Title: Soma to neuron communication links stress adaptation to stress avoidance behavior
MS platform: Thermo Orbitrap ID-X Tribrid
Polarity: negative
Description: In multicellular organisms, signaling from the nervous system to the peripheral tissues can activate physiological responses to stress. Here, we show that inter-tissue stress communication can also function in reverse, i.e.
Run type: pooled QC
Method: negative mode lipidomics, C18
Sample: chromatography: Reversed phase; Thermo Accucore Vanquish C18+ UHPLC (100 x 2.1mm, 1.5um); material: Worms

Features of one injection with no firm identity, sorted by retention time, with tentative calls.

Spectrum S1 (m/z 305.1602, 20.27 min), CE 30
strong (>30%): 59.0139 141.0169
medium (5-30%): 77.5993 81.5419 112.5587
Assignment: Ion formula C14H25O7-; adduct and structure open. Another ion of the same compound would help confirm this. Some main peaks are unassigned, so the spectrum may be mixed. The spectrum may be mixed.

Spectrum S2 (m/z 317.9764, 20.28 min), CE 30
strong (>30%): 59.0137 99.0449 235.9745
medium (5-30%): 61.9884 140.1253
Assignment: Likely salt cluster ion: C6H11NO8PNaK-. This scan alone may not settle the call.

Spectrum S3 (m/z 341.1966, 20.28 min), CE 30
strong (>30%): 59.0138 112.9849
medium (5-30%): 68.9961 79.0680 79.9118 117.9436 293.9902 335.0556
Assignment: Tentative composition C18H29O6-. This scan alone may not settle the call. Some main peaks are unassigned, so the spectrum may be mixed. The spectrum may be mixed.

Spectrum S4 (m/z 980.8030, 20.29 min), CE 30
strong (>30%): 281.2487 [C18H33O2-]
medium (5-30%): 267.2328 [C17H31O2-] 282.2525 716.5673 980.8047 [precursor]
Assignment: Ion C58H111NO8P-, likely [M-H]- of C58H112NO8P; structure open. Class: Glycerophospholipids.
Chance of each structure for C58H112NO8P [M-H]-: CCCCCCCCC=CCCCCCCCC(=O)OC(COC=CCCCCCCCCCCCCC(C)C)COP(=O)(O)OCCNC(=O)CCCCCCCCCCCCCCCCC (0.16); not listed (0.84)

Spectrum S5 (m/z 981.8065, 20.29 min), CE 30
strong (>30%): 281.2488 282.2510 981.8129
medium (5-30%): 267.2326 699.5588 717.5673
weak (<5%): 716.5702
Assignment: Ion C58H111NO8P-, likely [M-H]- of C58H112NO8P; structure open. Class: Glycerophospholipids. What was isolated is the M+1 isotope of that ion.

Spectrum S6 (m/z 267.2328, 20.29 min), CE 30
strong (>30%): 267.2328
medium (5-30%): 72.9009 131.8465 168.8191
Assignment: Tentative composition C17H31O2-. May be an in-source fragment.

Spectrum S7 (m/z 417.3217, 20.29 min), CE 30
strong (>30%): 59.0137 [C2H3O2-]
medium (5-30%): 50.2993 62.5048 70.4251 109.0780 155.4219 168.5055 364.1869
Assignment: Ion formula C23H45O6-; adduct and structure open. The spectrum may be mixed.

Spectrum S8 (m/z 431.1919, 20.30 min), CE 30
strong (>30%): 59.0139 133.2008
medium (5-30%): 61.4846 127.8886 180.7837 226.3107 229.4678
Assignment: Tentative composition C20H31O10-. Some main peaks are unassigned, so the spectrum may be mixed. The spectrum may be mixed.

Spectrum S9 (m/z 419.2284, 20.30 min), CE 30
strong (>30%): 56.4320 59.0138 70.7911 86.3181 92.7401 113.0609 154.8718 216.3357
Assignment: Tentative composition C20H35O9-. This scan alone may not settle the call. Some main peaks are unassigned, so the spectrum may be mixed.

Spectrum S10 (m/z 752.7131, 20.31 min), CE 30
strong (>30%): 692.6927 [C45H90NO3- (loss of C2H4O2)]
medium (5-30%): 94.0112 122.1424 250.0007
Assignment: Probably Cer 45:0;O2, C45H91NO3, as [M+CH3COO]-.

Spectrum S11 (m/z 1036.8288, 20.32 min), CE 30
strong (>30%): 279.2331 [C18H31O2-] 295.2646 [C19H35O2-] 1036.8323 [precursor]
medium (5-30%): 281.2503 296.2666 307.2647 [C20H35O2-] 311.2977 607.1155
Assignment: [M-H]- of C61H116NO9P; a weak lead is CCCCCC=CCC=CCCCCCCCC(=O)OC(COC(=O)CCCCCCCCCCCCCCCCCCC)COP(=O)(O)OCCNC(=O)CCCCCCCCCCCCCCCCC or something close to it. Class: Glycerophospholipids.
Chance of each structure for C61H116NO9P [M-H]-: CCCCCC=CCC=CCCCCCCCC(=O)OC(COC(=O)CCCCCCCCCCCCCCCCCCC)COP(=O)(O)OCCNC(=O)CCCCCCCCCCCCCCCCC (0.25); CCCCCC=CCC=CCCCCCCCC(=O)OCC(COP(=O)(O)OCCNC(=O)CCCCCCCCCCCCCCCCC)OC(=O)CCCCCCCCCCCCCCCCCCC (0.08); not listed (0.67)

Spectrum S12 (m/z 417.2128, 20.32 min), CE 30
strong (>30%): 59.0138 [C2H3O2-]
medium (5-30%): 52.3550 53.1994 56.3106 58.8766 87.0091 [C3H3O3-] 88.5105 118.5034
Assignment: Ion formula C20H33O9-; adduct and structure open. The spectrum may be mixed.

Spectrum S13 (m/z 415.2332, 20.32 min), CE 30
strong (>30%): 59.0137 [C2H3O2-]
medium (5-30%): 94.3531 146.7510 151.9290
Assignment: Ion formula C21H35O8-; adduct and structure open. This scan alone may not settle the call. The spectrum may be mixed.

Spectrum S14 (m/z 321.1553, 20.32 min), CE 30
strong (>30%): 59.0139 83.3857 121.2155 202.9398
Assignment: Ion formula C14H25O8-; adduct and structure open. This scan alone may not settle the call. Some main peaks are unassigned, so the spectrum may be mixed.

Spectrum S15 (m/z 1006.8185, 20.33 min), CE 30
strong (>30%): 279.2332 [C18H31O2-] 281.2485 [C18H33O2-] 1006.8254 [precursor]
medium (5-30%): 267.2305 282.2521 293.2502 295.2640 [C19H35O2-] 307.2650 [C20H35O2-] 742.5739 [C42H81NO7P-]
weak (<5%): 281.7224 465.6572
Assignment: Tentative composition C60H113NO8P-.

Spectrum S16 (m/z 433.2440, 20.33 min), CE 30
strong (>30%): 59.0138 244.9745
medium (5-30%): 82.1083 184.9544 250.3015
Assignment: Tentative composition C21H37O9-. Another ion of the same compound would help confirm this. Some main peaks are unassigned, so the spectrum may be mixed. The spectrum may be mixed.

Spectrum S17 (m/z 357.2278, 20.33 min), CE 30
strong (>30%): 59.0138 [C2H3O2-] 87.0088 [C3H3O3-] 164.8603 215.5781
Assignment: Tentative composition C19H33O6-. The spectrum may be mixed.

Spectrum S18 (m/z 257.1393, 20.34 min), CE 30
strong (>30%): 57.0344 [C3H5O-] 59.0139 [C2H3O2-] 163.8116 173.0462 [C7H9O5- (loss of C6H12)] 257.1403 [precursor]
medium (5-30%): 66.9996 159.8105
Assignment: Tentative composition C13H21O5-. The spectrum may be mixed.

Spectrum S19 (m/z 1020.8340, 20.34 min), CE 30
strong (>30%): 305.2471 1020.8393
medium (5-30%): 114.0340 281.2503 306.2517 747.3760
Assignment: Tentative composition C61H115NO8P-. This scan alone may not settle the call.

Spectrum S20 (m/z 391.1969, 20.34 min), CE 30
strong (>30%): 59.0138 [C2H3O2-]
medium (5-30%): 60.0171 87.0087 [C3H3O3-] 170.2150 171.8393 253.1384 263.9634
Assignment: Ion formula C18H31O9-; adduct and structure open. This scan alone may not settle the call. The spectrum may be mixed.

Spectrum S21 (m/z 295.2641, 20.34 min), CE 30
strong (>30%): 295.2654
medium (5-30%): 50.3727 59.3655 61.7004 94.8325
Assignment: Tentative composition C19H35O2-. This scan alone may not settle the call. The spectrum may be mixed.

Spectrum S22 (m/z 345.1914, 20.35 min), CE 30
strong (>30%): 59.0138 [C2H3O2-]
medium (5-30%): 66.9133 209.0868 228.2818 245.8467
Assignment: Tentative composition C17H29O7-. The spectrum may be mixed.

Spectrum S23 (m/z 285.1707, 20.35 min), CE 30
strong (>30%): 59.0140 [C2H3O2-] 121.0295 [C7H5O2-]
medium (5-30%): 50.0340 87.0089 [C3H3O3-] 201.9782 285.1714 [precursor]
Assignment: Tentative composition C15H25O5-. The spectrum may be mixed.

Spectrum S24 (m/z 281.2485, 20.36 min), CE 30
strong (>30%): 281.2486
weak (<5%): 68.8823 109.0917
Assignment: Tentative composition C18H33O2-. This scan alone may not settle the call.

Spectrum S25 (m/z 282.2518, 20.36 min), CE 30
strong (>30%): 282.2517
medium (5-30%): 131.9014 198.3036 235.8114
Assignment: Tentative composition C18H33O2-. What was isolated is the M+1 isotope of that ion.
